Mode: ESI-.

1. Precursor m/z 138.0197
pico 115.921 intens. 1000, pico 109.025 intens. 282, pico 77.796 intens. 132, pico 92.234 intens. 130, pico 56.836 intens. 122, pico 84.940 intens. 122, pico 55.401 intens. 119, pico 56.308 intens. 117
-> Composition C6H4NO3-; not identified further. Much of the strong signal is not assigned to this ion. tR 23.8 min. CE 40.

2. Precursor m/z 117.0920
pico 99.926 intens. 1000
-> Tentative composition C6H13O2-. The spectrum may be mixed. tR 23.8 min. CE 40.

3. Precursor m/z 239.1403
pico 239.141 intens. 1000 (C12H19N2O3- (precursor)), pico 126.092 intens. 653 (C7H12NO-), pico 223.028 intens. 268, pico 85.066 intens. 158 (C5H9O-), pico 116.929 intens. 100, pico 160.893 intens. 92, pico 194.906 intens. 80, pico 61.988 intens. 45, pico 142.925 intens. 43, pico 176.895 intens. 42, pico 111.106 intens. 40
-> Tentative composition C12H19N2O3-. tR 23.8 min. CE 40.

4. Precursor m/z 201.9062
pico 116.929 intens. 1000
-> Likely iron adduct ion: FeCHNO6Na-. tR 23.9 min. CE 40.

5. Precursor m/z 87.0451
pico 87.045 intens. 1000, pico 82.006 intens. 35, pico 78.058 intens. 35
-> Tentative composition C4H7O2-. This ion alone may not settle the call. tR 23.9 min. CE 40.

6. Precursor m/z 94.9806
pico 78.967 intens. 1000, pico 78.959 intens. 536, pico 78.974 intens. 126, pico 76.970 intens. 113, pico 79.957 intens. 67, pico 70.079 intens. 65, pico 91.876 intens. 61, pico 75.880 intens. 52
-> Likely inorganic or metal-containing ion. tR 23.9 min. CE 40.

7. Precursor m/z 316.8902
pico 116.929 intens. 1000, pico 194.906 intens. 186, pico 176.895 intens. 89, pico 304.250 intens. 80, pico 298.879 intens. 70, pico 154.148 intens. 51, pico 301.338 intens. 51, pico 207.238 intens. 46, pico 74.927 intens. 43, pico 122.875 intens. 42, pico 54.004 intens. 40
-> Likely inorganic or metal-containing ion. tR 23.9 min. CE 40.

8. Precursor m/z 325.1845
pico 325.185 intens. 1000 (C18H29O3S- (precursor)), pico 183.012 intens. 383 (C8H7O3S-), pico 197.028 intens. 80 (C9H9O3S-), pico 184.020 intens. 39 (C8H8O3S-•), pico 212.107 intens. 27, pico 79.957 intens. 22, pico 252.748 intens. 18, pico 112.037 intens. 17
-> Tentatively 4-dodecan-6-ylbenzenesulfonic acid, CCCCCCC(CCCCC)c1ccc(S(=O)(=O)O)cc1 or a related isomer (C18H30O3S, [M-H]-). tR 24.0 min. CE 40.
Ranked candidates for C18H30O3S [M-H]-: 4-dodecan-3-ylbenzenesulfonic acid, CCCCCCCCCC(CC)c1ccc(S(=O)(=O)O)cc1 30%; 4-dodecan-2-ylbenzenesulfonic acid, CCCCCCCCCCC(C)c1ccc(S(=O)(=O)O)cc1 9%; 4-dodecan-6-ylbenzenesulfonic acid, CCCCCCC(CCCCC)c1ccc(S(=O)(=O)O)cc1 3%; 4-(4,6,8-trimethylnonan-3-yl)benzenesulfonic acid, CCC(c1ccc(S(=O)(=O)O)cc1)C(C)CC(C)CC(C)C 3%; something else 55%

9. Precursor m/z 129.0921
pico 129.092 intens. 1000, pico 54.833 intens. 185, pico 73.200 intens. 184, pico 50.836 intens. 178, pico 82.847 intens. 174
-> Tentative composition C7H13O2-. This scan alone may not settle the call. tR 24.0 min. CE 40.

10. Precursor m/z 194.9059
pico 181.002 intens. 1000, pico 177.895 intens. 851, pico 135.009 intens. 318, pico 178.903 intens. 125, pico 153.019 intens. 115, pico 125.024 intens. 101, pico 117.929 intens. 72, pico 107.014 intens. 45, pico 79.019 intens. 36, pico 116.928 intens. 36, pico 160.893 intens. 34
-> Unknown. tR 24.0 min. CE 40.

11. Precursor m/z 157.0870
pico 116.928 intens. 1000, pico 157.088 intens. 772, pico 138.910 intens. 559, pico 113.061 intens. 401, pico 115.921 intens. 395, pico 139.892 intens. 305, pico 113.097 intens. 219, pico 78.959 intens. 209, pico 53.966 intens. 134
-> Ion C8H13O3-, likely [M-H]- of C8H14O3; structure open. The spectrum may be mixed. tR 24.0 min. CE 40.

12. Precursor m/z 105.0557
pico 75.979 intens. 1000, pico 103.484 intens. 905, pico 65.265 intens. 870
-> Tentative composition C4H9O3-. This scan alone may not settle the call. Much of the strong signal is not assigned to this ion. tR 24.0 min. CE 40.

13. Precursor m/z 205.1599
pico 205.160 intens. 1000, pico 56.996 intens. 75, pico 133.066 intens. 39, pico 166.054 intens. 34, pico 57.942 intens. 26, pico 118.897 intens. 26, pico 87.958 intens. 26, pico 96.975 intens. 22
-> Ion C14H21O-, likely [M-H]- of C14H22O; structure open. tR 24.0 min. CE 40.

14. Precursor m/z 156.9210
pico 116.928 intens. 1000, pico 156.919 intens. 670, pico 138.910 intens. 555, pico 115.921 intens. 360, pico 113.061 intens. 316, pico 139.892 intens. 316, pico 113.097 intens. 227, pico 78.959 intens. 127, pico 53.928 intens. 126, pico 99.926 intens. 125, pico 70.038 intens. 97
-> Likely inorganic or metal-containing ion. The spectrum may be mixed. tR 24.0 min. CE 40.

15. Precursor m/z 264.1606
pico 264.161 intens. 1000 (C15H22NO3- (precursor)), pico 178.051 intens. 570 (C9H8NO3- loss of C6H14), pico 61.988 intens. 128, pico 179.059 intens. 76 (C9H9NO3-•), pico 103.020 intens. 59, pico 61.090 intens. 58, pico 214.754 intens. 56, pico 132.019 intens. 51, pico 92.913 intens. 48
-> Tentative composition C15H22NO3-. tR 24.0 min. CE 40.

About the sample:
Acquired on: Thermo Q Exactive HF-X Orbitrap
Method: negative ion data-dependent MS/MS
Run type: pooled QC
Sample: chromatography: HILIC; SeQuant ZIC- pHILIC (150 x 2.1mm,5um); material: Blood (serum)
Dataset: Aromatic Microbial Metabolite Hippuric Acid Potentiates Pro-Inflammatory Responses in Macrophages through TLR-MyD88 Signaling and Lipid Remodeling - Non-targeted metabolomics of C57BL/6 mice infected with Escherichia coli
